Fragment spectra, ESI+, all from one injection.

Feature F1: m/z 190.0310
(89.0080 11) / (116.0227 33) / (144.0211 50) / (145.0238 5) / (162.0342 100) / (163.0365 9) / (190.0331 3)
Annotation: Likely calcium adduct ion: CaC6H13NOCl+. RT 1.4 min.

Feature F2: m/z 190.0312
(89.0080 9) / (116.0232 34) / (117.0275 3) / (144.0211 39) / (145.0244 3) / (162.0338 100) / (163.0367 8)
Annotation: Likely calcium adduct ion: CaC6H13NOCl+. RT 1.4 min.

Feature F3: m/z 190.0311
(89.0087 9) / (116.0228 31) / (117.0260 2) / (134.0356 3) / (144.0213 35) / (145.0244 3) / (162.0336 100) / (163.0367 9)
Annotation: Likely calcium adduct ion: CaC6H13NOCl+. RT 1.5 min.

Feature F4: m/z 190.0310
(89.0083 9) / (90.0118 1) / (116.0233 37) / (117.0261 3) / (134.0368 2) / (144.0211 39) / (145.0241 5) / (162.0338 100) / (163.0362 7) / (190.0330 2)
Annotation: Likely calcium adduct ion: CaC6H13NOCl+. RT 1.5 min.

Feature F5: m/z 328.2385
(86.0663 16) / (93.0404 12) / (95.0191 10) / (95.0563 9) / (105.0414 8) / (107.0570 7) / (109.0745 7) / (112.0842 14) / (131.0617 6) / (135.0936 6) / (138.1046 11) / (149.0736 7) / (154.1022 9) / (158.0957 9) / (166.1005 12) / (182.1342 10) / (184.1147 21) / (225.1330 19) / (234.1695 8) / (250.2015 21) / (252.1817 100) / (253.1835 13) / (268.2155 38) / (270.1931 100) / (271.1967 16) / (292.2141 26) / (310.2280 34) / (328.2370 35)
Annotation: Mass differences fit H2O to 310.2280. No formula scored well. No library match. RT 3.2 min.

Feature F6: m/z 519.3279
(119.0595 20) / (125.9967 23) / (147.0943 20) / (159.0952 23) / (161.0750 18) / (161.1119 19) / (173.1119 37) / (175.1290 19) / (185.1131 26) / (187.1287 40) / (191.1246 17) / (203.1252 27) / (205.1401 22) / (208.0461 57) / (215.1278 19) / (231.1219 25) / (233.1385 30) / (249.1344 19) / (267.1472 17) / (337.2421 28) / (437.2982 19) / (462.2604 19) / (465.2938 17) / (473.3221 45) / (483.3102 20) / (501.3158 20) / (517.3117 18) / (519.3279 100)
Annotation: Mass differences fit H2O to 501.3158, CH2O2 to 473.3221. No formula scored well. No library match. RT 3.7 min.

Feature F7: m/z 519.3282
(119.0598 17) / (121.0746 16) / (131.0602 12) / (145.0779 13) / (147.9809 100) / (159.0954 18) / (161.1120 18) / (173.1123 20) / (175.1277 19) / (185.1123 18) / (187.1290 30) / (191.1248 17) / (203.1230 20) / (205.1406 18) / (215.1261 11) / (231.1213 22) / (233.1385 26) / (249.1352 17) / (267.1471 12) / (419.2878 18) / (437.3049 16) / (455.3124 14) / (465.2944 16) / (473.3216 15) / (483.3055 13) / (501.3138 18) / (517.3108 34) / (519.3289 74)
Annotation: Mass differences fit 2 H2O to 483.3055, CH2O2 to 473.3216, 3 H2O to 465.2944. Low-mass fragments fit 131.0602 C8H7N2+. No formula scored well. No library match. RT 3.7 min.

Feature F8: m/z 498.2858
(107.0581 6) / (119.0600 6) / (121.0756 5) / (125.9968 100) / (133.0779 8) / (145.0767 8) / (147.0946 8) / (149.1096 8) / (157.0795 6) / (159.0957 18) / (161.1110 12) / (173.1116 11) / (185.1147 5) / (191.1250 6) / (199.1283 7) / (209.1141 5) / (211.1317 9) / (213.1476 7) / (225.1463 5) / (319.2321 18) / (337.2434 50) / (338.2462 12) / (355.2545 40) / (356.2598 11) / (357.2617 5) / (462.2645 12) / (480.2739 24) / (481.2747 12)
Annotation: Mass differences fit H2O to 480.2739, 2 H2O to 462.2645. Low-mass fragments fit 121.0756 C7H9N2+, 119.0600 C7H7N2+. No formula scored well. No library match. RT 3.7 min.

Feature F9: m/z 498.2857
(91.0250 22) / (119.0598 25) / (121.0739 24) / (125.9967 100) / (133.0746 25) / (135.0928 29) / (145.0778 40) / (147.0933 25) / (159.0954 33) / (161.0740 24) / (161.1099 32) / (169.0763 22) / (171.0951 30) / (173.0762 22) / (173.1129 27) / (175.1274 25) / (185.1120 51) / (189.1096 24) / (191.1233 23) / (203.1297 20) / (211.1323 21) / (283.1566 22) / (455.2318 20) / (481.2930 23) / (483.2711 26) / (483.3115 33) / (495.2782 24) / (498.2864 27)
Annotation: Low-mass fragments fit 169.0763 C11H9N2+. No formula scored well. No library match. RT 3.8 min.

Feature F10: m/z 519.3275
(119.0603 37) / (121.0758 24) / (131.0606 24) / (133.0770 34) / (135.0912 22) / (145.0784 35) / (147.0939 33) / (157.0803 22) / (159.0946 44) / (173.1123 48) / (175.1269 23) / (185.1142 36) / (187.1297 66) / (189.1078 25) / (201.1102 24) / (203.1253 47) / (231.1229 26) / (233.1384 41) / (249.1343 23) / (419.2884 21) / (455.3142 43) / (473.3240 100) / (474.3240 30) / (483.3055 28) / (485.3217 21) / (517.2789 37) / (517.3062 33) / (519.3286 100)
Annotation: Mass differences fit 2 H2O to 483.3055. Low-mass fragments fit 135.0912 C8H11N2+, 131.0606 C8H7N2+, 121.0758 C7H9N2+, 119.0603 C7H7N2+. No formula scored well. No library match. RT 3.8 min.

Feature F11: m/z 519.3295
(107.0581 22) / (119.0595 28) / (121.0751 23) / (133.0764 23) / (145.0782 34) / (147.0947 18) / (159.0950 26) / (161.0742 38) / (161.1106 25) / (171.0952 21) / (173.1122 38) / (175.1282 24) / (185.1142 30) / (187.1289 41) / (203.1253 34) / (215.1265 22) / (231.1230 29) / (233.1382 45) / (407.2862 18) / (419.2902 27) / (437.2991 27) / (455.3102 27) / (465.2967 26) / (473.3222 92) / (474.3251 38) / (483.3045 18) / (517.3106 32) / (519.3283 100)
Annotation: Mass differences fit CH2O2 to 473.3222, 3 H2O to 465.2967. Low-mass fragments fit 133.0764 C8H9N2+. No formula scored well. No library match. RT 3.8 min.

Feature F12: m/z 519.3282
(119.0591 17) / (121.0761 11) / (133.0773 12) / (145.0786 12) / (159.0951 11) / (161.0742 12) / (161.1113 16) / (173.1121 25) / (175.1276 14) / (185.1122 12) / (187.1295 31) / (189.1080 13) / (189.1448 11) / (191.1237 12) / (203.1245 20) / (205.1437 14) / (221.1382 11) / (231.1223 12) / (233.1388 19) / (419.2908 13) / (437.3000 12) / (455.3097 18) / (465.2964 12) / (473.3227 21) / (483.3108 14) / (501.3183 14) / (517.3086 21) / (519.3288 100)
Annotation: Mass differences fit CH2O2 to 473.3227, 3 H2O to 465.2964. Low-mass fragments fit 121.0761 C7H9N2+. No formula scored well. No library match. RT 3.8 min.

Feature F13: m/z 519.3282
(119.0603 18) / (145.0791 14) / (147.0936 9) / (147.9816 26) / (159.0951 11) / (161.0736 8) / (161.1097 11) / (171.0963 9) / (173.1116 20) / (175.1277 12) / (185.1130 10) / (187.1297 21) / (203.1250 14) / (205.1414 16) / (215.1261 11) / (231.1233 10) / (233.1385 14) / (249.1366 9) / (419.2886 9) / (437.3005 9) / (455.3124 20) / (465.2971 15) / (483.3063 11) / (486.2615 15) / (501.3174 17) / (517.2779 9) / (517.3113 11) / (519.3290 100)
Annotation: Mass differences fit H2O to 501.3174, 2 H2O to 483.3063. Low-mass fragments fit 119.0603 C7H7N2+. No formula scored well. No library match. RT 3.9 min.

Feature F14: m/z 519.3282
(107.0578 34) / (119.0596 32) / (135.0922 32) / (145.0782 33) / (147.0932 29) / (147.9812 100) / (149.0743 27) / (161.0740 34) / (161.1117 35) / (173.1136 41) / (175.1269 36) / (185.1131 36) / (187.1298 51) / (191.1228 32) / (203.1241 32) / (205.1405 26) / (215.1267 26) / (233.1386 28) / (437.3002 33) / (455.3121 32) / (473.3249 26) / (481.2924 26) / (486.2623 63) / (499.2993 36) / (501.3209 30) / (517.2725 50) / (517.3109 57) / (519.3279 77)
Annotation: Mass differences fit CH2O2 + H2O to 455.3121. No formula scored well. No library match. RT 3.9 min.

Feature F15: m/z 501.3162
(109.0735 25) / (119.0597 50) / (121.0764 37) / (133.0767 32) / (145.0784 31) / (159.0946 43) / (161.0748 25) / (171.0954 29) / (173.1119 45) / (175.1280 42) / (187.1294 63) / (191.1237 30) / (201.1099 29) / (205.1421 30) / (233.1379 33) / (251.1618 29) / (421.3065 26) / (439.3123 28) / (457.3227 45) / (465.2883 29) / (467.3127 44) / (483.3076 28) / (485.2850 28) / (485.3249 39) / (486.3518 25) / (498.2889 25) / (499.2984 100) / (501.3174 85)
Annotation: Low-mass fragments fit 121.0764 C7H9N2+. No formula scored well. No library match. RT 3.9 min.

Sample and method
Organism or sample type: Trachymyrmex septentrionalis and its fungal garden
MS platform: impact HD
Extract: dichloromethane:methanol 2:1
Material: fungus garden
Latitude and longitude as deposited: 39.87 N, 74.53 W
Title: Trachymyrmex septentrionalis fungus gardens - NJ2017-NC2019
